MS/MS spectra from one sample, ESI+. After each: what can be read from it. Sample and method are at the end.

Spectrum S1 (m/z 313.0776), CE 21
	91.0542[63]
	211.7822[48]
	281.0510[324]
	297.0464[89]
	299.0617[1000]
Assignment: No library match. No confident formula. Losses from the precursor: CH4O to 281.0510. The spectrum may be mixed. It comes off at 4.6 min.

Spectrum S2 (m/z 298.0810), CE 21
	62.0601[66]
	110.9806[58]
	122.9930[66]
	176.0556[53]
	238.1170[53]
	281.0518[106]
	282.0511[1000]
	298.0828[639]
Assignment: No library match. Tentative formulas, best first: C12H16ClF3NO2+ (69% of fragment height). The first would be C12H15ClF3NO2 as [M+H]+. Under C12H16ClF3NO2+: assigned ions: 282.0511 C11H12ClF3NO2+, 110.9806 C3H2ClF2+, 62.0601 C2H8NO+. It comes off at 4.5 min.

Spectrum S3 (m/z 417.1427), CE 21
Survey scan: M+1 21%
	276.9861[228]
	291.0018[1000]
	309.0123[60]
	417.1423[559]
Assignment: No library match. Tentative formulas, best first: C17H26N2O8P+ (74% of fragment height). It comes off at 4.7 min.

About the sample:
Source: Homo sapiens; human cytomegalovirus
Acquired on: Thermo Orbitrap Exploris 240
Method: positive mode, reversed phase C18
Material: cultured primary fibroblast cells
Treatment: HCMV infection with vehicle (water)
Time: 72 hours post infection
Strain: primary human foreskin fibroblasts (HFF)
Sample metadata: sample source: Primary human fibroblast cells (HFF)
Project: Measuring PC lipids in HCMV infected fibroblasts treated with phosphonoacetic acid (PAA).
